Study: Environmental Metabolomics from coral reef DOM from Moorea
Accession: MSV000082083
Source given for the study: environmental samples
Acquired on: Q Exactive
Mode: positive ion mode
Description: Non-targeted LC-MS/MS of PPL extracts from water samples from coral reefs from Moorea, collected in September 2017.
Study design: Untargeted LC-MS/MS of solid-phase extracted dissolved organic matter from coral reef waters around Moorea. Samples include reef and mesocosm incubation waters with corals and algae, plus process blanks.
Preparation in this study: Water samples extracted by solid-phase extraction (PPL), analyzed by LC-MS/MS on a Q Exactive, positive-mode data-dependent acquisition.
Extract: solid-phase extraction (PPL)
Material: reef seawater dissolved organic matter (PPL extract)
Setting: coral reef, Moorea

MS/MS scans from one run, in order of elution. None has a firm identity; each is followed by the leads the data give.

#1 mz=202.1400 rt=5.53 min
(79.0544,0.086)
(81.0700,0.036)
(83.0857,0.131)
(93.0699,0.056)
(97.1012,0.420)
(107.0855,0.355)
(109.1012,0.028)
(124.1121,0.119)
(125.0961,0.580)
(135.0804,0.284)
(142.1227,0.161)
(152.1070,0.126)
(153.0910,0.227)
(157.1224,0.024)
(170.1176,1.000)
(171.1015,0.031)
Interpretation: No confident formula. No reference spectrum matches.

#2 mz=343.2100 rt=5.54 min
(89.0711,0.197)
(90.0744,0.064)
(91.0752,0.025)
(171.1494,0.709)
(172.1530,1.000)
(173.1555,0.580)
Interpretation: Small ions: 171.1494 C9H19N2O+, 89.0711 C3H9N2O+. No confident formula. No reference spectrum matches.

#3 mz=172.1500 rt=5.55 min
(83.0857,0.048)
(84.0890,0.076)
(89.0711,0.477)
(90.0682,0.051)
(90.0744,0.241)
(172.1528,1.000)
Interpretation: No confident formula. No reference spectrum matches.

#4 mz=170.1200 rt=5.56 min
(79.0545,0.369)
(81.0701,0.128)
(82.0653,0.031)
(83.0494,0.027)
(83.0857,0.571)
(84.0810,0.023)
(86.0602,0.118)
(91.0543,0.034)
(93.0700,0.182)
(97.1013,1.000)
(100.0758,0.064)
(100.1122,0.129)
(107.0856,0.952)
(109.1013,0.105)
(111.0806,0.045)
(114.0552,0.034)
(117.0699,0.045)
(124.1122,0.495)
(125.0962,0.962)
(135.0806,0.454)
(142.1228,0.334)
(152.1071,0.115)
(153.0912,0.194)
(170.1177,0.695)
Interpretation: Ion C9H16NO2+, likely [M+H]+ of C9H15NO2; structure open.
Fragment ions: 170.1177 precursor | 153.0912 C9H13O2+ (loss of NH3) | 152.1071 C9H14NO+ (loss of H2O) | 142.1228 C8H16NO+ (loss of CO) | 135.0806 C9H11O+ (loss of H2O + NH3) | 125.0962 C8H13O+ (loss of CH3NO) | 124.1122 C8H14N+ (loss of CH2O2) | 117.0699 C9H9+ (loss of 2 H2O + NH3) | 111.0806 C7H11O+ (loss of C2H5NO) | 109.1013 C8H13+ (loss of CH3NO2) | 107.0856 C8H11+ (loss of CH5NO2) | 100.1122 C6H14N+ (loss of C3H2O2) | 100.0758 C5H10NO+ (loss of C4H6O) | 97.1013 C7H13+ (loss of C2H3NO2) | 93.0700 C7H9+ (loss of C2H7NO2) | 86.0602 C4H8NO+ (loss of C5H8O) | 83.0857 C6H11+ (loss of C3H5NO2) | 81.0701 C6H9+ (loss of C3H7NO2) | 79.0545 C6H7+ (loss of C3H9NO2)

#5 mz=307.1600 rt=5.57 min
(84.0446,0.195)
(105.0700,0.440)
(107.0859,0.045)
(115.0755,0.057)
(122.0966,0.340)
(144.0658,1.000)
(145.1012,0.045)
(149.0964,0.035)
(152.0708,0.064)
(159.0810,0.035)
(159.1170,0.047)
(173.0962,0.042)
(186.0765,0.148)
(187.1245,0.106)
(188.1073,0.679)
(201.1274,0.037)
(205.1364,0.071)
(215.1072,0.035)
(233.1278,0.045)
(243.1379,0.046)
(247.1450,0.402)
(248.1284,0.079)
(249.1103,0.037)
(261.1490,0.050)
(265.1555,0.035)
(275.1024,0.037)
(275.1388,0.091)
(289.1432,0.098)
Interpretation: Small ions: 144.0658 C6H10NO3+, 122.0966 C8H12N+, 105.0700 C8H9+, 84.0446 C4H6NO+. Possible markers: 84.0446 (glutamate or glutamine fragment). No confident formula. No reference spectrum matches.

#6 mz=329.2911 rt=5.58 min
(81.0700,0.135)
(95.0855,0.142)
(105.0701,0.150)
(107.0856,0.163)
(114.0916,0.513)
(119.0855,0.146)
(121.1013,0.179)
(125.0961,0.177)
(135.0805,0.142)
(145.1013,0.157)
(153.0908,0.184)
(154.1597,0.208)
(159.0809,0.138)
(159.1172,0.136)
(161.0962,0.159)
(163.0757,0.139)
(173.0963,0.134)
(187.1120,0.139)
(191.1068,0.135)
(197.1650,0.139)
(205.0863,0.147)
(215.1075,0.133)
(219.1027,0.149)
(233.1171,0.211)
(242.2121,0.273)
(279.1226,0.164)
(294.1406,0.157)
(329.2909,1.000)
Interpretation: Small ions: 125.0961 C8H13O+, 121.1013 C9H13+, 119.0855 C9H11+, 114.0916 C6H12NO+, 107.0856 C8H11+, 105.0701 C8H9+, 95.0855 C7H11+, 81.0700 C6H9+. No confident formula. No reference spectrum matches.

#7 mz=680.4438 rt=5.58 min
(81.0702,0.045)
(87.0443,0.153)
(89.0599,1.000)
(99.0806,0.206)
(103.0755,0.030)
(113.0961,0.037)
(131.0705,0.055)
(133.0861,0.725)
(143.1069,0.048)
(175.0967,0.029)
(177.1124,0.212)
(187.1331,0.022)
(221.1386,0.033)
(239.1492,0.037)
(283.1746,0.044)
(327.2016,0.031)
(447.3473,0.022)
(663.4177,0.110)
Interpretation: [M+NH4]+ of C30H62O15; a weak lead is OCCOCCOCCOCCOCCOCCOCCCCOCCOCCOCCOCCOCCOCCOCCO or something close to it. Class: Organooxygen compounds.
Chance of each structure for C30H62O15 [M+NH4]+: CCOCCOCCOCCOCCOCCOCCOCCOCCOCCOCCOCCOCCOCCOCCO: 30% | OCCOCCOCCOCCOCCOCCOCCCCOCCOCCOCCOCCOCCOCCOCCO: 17% | other: 53%
Fragment ions: 663.4177 C30H63O15+ (loss of NH3) | 283.1746 C12H27O7+ | 177.1124 C8H17O4+ | 143.1069 C8H15O2+ | 133.0861 C6H13O3+ | 131.0705 C6H11O3+ | 99.0806 C6H11O+ | 89.0599 C4H9O2+ | 87.0443 C4H7O2+ | 81.0702 C6H9+

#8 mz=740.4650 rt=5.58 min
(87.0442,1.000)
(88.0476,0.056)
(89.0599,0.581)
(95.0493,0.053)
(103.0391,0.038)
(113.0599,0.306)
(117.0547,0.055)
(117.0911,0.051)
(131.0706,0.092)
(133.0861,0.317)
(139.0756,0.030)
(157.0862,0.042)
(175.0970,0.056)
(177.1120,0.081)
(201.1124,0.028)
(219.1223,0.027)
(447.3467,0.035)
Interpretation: Tentatively HO-PEG16-OH, OCCOCCOCCOCCOCCOCCOCCOCCOCCOCCOCCOCCOCCOCCOCCOCCO (C32H66O17, [M+NH4]+).
Chance of each structure for C32H66O17 [M+NH4]+: HO-PEG16-OH, OCCOCCOCCOCCOCCOCCOCCOCCOCCOCCOCCOCCOCCOCCOCCOCCO: 60% | CCOC(O)COCCOCCOCCOCCOCCOCCOCCOCCOCCOCCOCCOCCOCCOCCO: 5% | other: 35%
Fragment ions: 177.1120 C8H17O4+ | 175.0970 C8H15O4+ | 157.0862 C8H13O3+ | 133.0861 C6H13O3+ | 131.0706 C6H11O3+ | 117.0911 C6H13O2+ | 117.0547 C5H9O3+ | 113.0599 C6H9O2+ | 95.0493 C6H7O+ | 89.0599 C4H9O2+ | 87.0442 C4H7O2+

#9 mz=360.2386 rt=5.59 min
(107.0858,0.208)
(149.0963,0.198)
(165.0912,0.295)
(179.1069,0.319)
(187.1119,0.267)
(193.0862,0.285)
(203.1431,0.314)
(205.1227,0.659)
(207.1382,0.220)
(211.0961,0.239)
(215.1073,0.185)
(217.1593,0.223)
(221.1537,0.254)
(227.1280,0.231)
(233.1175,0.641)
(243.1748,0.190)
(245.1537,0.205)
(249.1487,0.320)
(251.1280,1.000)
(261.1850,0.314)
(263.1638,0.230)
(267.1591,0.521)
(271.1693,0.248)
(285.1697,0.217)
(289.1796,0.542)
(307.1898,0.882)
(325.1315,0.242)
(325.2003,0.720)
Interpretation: Ion C18H34NO6+, likely [M+NH4]+ of C18H30O6; structure open.
Fragment ions: 289.1796 C18H25O3+ (loss of H9NO3) | 285.1697 C15H25O5+ (loss of C3H9NO) | 271.1693 C18H23O2+ (loss of H11NO4) | 267.1591 C15H23O4+ (loss of C3H11NO2) | 263.1638 C16H23O3+ (loss of C2H11NO3) | 261.1850 C17H25O2+ (loss of CH9NO4) | 249.1487 C15H21O3+ (loss of C3H13NO3) | 245.1537 C16H21O2+ (loss of C2H13NO4) | 243.1748 C17H23O+ (loss of CH11NO5) | 227.1280 C12H19O4+ (loss of C6H15NO2) | 217.1593 C15H21O+ (loss of C3H13NO5) | 193.0862 C11H13O3+ (loss of C7H21NO3) | 187.1119 C13H15O+ (loss of C5H19NO5) | 179.1069 C11H15O2+ (loss of C7H19NO4) | 165.0912 C10H13O2+ (loss of C8H21NO4) | 149.0963 C10H13O+ | 107.0858 C8H11+

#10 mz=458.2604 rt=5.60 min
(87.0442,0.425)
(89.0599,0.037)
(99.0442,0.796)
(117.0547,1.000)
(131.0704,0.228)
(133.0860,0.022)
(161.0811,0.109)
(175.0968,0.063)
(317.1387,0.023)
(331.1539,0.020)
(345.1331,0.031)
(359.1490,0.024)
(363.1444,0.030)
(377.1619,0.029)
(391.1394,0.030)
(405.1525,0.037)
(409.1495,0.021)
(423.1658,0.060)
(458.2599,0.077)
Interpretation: [M+NH4]+ of C19H36O11; a weak lead is COC(=O)CCOCCOCCOCCOCCOCCOCCOCC(=O)OC or something close to it.
Chance of each structure for C19H36O11 [M+NH4]+: COC(=O)CCOCCOCCOCCOCCOCCOCCOCCC(=O)O: 22% | COC(=O)CCOCCOCCOCCOCCOCCOCCOCC(=O)OC: 14% | other: 64%
Fragment ions: 458.2599 precursor | 175.0968 C8H15O4+ | 161.0811 C7H13O4+ | 131.0704 C6H11O3+ | 117.0547 C5H9O3+ | 99.0442 C5H7O2+ | 87.0442 C4H7O2+

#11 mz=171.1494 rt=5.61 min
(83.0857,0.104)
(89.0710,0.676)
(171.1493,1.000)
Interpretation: Ion C9H19N2O+, likely [M+H]+ of C9H18N2O; structure open.
Chance of each structure for C9H18N2O [M+H]+: 2-amino-N-cyclohexylpropanamide, CC(N)C(=O)NC1CCCCC1: 8% | 2-(methylamino)-N-(1-methylcyclopentyl)acetamide, CNCC(=O)NC1(C)CCCC1: 4% | 1-Cyclohexyl-3-ethylurea, CCNC(=O)NC1CCCCC1: 4% | other: 84%
Fragment ions: 171.1493 precursor | 89.0710 C3H9N2O+ (loss of C6H10) | 83.0857 C6H11+ (loss of C3H8N2O)

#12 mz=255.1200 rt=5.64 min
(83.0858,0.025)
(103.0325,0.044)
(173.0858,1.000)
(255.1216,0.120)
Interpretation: Best ion formula, uncertain: C11H20NaO5+. This scan alone may not settle the call. Much of the strong signal is not assigned to this ion.

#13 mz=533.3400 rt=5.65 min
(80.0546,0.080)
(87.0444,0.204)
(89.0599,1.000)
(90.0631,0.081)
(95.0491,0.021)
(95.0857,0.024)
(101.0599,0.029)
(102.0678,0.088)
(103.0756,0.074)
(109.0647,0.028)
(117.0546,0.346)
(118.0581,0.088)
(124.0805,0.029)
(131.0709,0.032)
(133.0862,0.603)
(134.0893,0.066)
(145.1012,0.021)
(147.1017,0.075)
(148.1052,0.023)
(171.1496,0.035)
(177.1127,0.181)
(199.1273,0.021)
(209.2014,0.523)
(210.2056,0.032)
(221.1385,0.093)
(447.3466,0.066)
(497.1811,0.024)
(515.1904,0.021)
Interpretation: Small ions: 147.1017 C7H15O3+, 133.0862 C6H13O3+, 117.0546 C5H9O3+, 103.0756 C5H11O2+, 89.0599 C4H9O2+, 87.0444 C4H7O2+. Possible markers: 133.0862 (polyethylene glycol unit), 89.0599 (polyethylene glycol unit). No confident formula. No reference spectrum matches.

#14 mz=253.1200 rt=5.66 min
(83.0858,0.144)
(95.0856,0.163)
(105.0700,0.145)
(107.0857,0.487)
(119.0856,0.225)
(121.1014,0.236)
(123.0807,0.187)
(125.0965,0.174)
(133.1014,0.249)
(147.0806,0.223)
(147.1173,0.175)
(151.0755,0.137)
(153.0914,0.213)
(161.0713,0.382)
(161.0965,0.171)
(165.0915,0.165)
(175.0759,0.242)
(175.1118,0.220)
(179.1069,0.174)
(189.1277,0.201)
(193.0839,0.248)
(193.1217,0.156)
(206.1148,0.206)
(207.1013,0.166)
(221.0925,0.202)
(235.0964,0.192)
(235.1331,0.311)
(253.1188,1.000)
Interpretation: Small ions: 165.0915 C10H13O2+, 153.0914 C9H13O2+, 147.1173 C11H15+, 133.1014 C10H13+, 125.0965 C8H13O+, 123.0807 C8H11O+, 121.1014 C9H13+, 119.0856 C9H11+, 107.0857 C8H11+, 105.0700 C8H9+, 95.0856 C7H11+, 83.0858 C6H11+. No confident formula. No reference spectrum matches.

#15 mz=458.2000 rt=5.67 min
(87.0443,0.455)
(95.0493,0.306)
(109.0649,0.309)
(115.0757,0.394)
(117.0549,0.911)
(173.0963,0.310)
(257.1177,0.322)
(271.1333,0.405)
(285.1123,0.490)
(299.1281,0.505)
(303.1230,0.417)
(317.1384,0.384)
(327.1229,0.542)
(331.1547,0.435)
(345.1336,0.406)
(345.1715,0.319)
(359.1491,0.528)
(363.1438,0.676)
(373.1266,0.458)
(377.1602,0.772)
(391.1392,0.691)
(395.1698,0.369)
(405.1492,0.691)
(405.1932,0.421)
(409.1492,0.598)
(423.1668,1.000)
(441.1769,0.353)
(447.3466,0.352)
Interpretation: Small ions: 117.0549 C5H9O3+, 115.0757 C6H11O2+, 109.0649 C7H9O+, 95.0493 C6H7O+, 87.0443 C4H7O2+. No confident formula. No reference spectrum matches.

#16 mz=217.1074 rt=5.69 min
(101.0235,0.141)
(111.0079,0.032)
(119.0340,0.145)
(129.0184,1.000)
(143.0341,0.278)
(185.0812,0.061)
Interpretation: Ion C10H17O5+, likely [M+H]+ of C10H16O5; structure open.
Fragment ions: 185.0812 C9H13O4+ (loss of CH4O) | 143.0341 C6H7O4+ (loss of C4H10O) | 129.0184 C5H5O4+ (loss of C5H12O) | 119.0340 C4H7O4+ (loss of C6H10O) | 101.0235 C4H5O3+ (loss of C6H12O2)

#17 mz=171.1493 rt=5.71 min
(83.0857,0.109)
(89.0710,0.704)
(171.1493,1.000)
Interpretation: Ion C9H19N2O+, likely [M+H]+ of C9H18N2O; structure open.
Chance of each structure for C9H18N2O [M+H]+: 2-amino-N-cyclohexylpropanamide, CC(N)C(=O)NC1CCCCC1: 8% | 2-(methylamino)-N-(1-methylcyclopentyl)acetamide, CNCC(=O)NC1(C)CCCC1: 4% | 1-Cyclohexyl-3-ethylurea, CCNC(=O)NC1CCCCC1: 4% | other: 84%
Fragment ions: 171.1493 precursor | 89.0710 C3H9N2O+ (loss of C6H10) | 83.0857 C6H11+ (loss of C3H8N2O)

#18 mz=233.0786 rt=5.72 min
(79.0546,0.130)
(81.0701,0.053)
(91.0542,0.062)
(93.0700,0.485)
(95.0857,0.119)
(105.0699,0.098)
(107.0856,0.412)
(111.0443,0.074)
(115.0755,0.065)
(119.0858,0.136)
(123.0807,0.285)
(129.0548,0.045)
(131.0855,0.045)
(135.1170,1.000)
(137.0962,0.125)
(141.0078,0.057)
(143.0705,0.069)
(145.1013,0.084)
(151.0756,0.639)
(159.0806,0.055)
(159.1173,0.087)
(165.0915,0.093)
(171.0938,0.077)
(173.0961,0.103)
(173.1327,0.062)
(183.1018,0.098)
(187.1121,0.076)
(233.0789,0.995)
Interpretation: Ion C11H14NaO4+, likely [M+Na]+ of C11H14O4; structure open. This scan alone may not settle the call.
Fragment ions: 233.0789 precursor | 165.0915 C10H13O2+ (loss of CHNaO2) | 159.0806 C11H11O+ (loss of H3NaO3) | 151.0756 C9H11O2+ (loss of C2H3NaO2) | 143.0705 C7H11O3+ (loss of C4H3NaO) | 137.0962 C9H13O+ (loss of C2HNaO3) | 131.0855 C10H11+ (loss of CH3NaO4) | 129.0548 C6H9O3+ (loss of C5H5NaO) | 123.0807 C8H11O+ (loss of C3H3NaO3) | 119.0858 C9H11+ (loss of C2H3NaO4) | 115.0755 C6H11O2+ (loss of C5H3NaO2) | 111.0443 C6H7O2+ (loss of C5H7NaO2) | 107.0856 C8H11+ (loss of C3H3NaO4) | 105.0699 C8H9+ (loss of C3H5NaO4) | 95.0857 C7H11+ (loss of C4H3NaO4) | 93.0700 C7H9+ (loss of C4H5NaO4) | 91.0542 C7H7+ (loss of C4H7NaO4) | 81.0701 C6H9+ (loss of C5H5NaO4) | 79.0546 C6H7+ (loss of C5H7NaO4)

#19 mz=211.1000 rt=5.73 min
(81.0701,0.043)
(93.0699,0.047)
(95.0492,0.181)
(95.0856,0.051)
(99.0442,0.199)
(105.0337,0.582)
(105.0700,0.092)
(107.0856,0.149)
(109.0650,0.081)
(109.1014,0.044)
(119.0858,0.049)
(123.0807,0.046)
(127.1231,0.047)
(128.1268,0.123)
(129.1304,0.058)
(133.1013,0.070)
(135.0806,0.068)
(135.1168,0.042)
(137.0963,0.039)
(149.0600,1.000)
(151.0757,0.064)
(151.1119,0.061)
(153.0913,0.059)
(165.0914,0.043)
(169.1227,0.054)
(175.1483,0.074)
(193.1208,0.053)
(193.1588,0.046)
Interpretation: Small ions: 133.1013 C10H13+, 107.0856 C8H11+, 105.0700 C8H9+, 95.0856 C7H11+. No confident formula. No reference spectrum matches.
